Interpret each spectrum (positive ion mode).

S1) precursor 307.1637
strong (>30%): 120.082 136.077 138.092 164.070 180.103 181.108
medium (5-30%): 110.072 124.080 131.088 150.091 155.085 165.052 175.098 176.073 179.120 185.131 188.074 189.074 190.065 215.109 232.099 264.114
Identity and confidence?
Best ion formula, uncertain: C16H23N2O4+. This scan alone may not settle the call. Confidence 0.78. It comes off at 4.1 min.
Fragment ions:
120.082 C8H10N+
136.077 C8H10NO+
138.092 C8H12NO+
150.091 C9H12NO+
155.085 C12H11+
164.070 C9H10NO2+
185.131 C14H17+
190.065 C14H8N+

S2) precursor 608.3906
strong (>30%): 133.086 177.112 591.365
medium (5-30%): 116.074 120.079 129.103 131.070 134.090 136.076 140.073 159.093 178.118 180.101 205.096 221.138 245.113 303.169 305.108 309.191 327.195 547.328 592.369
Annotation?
Precursor loses NH3 to 591.365. Formula candidates: C32H54N3O8+ 0.50. Assuming C32H54N3O8+: fragments: 591.365 C32H51N2O8+, 547.328 C31H47O8+, 327.195 C21H27O3+, 309.191 C14H29O7+, 305.108 C22H13N2+, 303.169 C17H23N2O3+, 245.113 C10H17N2O5+, 205.096 C11H13N2O2+, 180.101 C10H14NO2+, 159.093 C10H11N2+, 136.076 C8H10NO+, 131.070 C6H11O3+, 129.103 C6H13N2O+, 120.079 C8H10N+. It comes off at 4.1 min.

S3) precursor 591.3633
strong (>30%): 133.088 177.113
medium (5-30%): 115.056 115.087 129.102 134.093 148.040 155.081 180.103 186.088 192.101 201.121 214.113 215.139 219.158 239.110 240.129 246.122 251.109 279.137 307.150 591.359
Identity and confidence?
Small ions: 115.087 C5H11N2O+. It comes off at 4.1 min.

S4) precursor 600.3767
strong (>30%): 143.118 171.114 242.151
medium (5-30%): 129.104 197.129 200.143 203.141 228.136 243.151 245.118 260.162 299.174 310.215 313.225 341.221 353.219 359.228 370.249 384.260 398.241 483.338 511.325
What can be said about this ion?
Likely formula C27H49N7O8 ([M+H]+, ion C27H50N7O8+). Confidence 0.90. It comes off at 4.1 min.
Fragment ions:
143.118 C7H15N2O+
171.114 C8H15N2O2+
197.129 C10H17N2O2+
200.143 C14H18N+
299.174 C18H23N2O2+
310.215 C21H28NO+
353.219 C17H29N4O4+
359.228 C16H31N4O5+
398.241 C18H32N5O5+
511.325 C24H43N6O6+ (loss of C3H7NO2)

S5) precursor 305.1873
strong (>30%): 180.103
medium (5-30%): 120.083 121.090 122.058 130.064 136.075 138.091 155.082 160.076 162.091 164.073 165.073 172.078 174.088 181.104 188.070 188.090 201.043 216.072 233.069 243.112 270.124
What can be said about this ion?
Best ion formula, uncertain: C17H25N2O3+. This scan alone may not settle the call. It comes off at 4.1 min.

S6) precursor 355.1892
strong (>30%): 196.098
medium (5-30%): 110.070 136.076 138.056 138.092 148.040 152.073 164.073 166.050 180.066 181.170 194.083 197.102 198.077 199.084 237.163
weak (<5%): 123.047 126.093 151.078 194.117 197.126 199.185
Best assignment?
Small ions: 138.092 C8H12NO+, 136.076 C8H10NO+. It comes off at 4.2 min.

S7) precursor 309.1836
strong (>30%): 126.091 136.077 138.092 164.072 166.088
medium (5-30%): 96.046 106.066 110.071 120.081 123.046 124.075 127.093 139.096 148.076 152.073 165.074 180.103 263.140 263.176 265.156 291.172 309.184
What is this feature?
Precursor loses H2O to 291.172. Small ions: 138.092 C8H12NO+, 120.081 C8H10N+, 106.066 C7H8N+, 96.046 C5H6NO+. Commonly read as 120.081 (phenylalanine immonium), though other structures fit. It comes off at 4.2 min.

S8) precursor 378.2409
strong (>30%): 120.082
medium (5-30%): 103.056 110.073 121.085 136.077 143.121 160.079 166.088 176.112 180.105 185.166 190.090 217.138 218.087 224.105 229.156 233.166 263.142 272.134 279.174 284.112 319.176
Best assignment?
Composition C20H32N3O4+; not identified further. This scan alone may not settle the call. It comes off at 4.2 min.

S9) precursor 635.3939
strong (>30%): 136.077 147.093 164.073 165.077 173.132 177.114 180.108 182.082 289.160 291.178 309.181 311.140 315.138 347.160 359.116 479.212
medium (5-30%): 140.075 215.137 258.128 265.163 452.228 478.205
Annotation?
Small ions: 173.132 C13H17+. It comes off at 4.3 min.

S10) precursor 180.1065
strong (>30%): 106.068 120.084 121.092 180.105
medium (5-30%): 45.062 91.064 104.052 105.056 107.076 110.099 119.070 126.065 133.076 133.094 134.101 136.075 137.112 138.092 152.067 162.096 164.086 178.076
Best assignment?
Precursor loses H2O to 162.096, CH2O2 to 134.101, C2H4O2 to 120.084. It comes off at 4.4 min.

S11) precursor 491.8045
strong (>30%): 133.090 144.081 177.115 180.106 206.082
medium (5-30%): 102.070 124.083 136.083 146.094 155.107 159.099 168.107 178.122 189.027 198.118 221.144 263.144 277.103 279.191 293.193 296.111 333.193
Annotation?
Small ions: 155.107 C9H15O2+, 144.081 C10H10N+. It comes off at 4.9 min.

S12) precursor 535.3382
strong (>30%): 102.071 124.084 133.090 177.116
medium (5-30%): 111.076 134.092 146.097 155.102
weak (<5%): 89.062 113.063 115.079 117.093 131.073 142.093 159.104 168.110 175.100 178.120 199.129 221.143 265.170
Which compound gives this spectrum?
Composition C29H47N2O7+; not identified further. This scan alone may not settle the call. It comes off at 5.6 min.

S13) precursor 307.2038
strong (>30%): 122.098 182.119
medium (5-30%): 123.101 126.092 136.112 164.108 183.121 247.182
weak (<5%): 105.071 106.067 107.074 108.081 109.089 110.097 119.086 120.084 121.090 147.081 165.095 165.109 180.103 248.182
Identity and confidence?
Precursor loses C2H4O2 to 247.182. Small ions: 136.112 C9H14N+, 126.092 C7H12NO+. It comes off at 5.7 min.

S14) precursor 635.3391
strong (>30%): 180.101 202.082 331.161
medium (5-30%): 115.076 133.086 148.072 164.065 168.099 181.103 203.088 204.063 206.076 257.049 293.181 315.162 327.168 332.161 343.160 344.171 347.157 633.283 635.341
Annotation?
Likely formula C33H48N4O7 ([M+Na]+, ion C33H48N4NaO7+). Confidence 0.78. It comes off at 6.3 min.
Fragment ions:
115.076 C6H11O2+
164.065 C4H10N3O4+
168.099 C7H15NNaO2+
180.101 C10H14NO2+
206.076 C6H12N3O5+
635.341 precursor

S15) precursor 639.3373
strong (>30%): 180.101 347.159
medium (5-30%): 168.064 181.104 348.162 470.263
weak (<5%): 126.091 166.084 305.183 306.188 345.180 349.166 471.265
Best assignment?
Likely formula C34H46N4O8 ([M+H]+, ion C34H47N4O8+). Class: Tetrapyrroles and derivatives. Confidence 0.77. It comes off at 6.4 min.
Fragment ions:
168.064 C8H10NO3+
180.101 C10H14NO2+
347.159 C18H23N2O5+
470.263 C26H36N3O5+

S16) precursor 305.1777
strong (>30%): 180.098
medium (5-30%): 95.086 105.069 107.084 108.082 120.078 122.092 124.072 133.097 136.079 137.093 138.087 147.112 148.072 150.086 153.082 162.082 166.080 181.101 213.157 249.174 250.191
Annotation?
Small ions: 147.112 C6H15N2O2+, 108.082 C7H10N+, 95.086 C7H11+. It comes off at 6.4 min.

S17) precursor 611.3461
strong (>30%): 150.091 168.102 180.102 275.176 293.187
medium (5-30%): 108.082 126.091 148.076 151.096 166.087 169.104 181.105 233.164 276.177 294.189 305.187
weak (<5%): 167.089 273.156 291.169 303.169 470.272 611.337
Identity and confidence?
Best ion formula, uncertain: C33H47N4O7+. Class: Tetrapyrroles and derivatives. Confidence 0.85. It comes off at 6.4 min.
Fragment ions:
126.091 C7H12NO+
148.076 C9H10NO+
150.091 C9H12NO+
166.087 C9H12NO2+
168.102 C9H14NO2+
180.102 C10H14NO2+
233.164 C14H21N2O+
275.176 C16H23N2O2+
291.169 C16H23N2O3+
303.169 C17H23N2O3+

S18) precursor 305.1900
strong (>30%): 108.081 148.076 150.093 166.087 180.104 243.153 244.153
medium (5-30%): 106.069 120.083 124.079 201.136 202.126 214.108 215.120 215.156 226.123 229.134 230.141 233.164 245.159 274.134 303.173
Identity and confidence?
Unassigned. It comes off at 6.5 min.

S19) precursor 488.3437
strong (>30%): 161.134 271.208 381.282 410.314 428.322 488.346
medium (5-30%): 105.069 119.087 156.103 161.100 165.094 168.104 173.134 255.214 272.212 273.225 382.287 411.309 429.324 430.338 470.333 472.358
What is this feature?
Precursor loses H2O to 470.333, C2H4O2 to 428.322. It comes off at 6.5 min.

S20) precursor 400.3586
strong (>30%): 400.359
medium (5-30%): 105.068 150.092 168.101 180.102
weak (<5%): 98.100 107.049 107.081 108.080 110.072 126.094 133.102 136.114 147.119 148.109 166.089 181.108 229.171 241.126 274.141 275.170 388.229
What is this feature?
Best ion formula, uncertain: C27H46NO+. This scan alone may not settle the call. It comes off at 6.5 min.

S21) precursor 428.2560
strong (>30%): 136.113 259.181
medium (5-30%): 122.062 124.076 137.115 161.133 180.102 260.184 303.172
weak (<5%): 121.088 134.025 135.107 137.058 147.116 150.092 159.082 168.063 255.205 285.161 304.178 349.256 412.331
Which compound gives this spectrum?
Small ions: 161.133 C12H17+, 136.113 C9H14N+. It comes off at 6.5 min.

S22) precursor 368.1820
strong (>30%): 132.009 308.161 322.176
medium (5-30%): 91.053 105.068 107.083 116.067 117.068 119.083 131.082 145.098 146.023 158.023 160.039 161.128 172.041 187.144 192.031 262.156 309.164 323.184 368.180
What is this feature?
Precursor loses CH2O2 to 322.176, C2H4O2 to 308.161. It comes off at 6.6 min.

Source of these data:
Listed for the study as a whole: Homo sapiens, Rattus norvegicus
Mass spectrometer: maXis
Preparation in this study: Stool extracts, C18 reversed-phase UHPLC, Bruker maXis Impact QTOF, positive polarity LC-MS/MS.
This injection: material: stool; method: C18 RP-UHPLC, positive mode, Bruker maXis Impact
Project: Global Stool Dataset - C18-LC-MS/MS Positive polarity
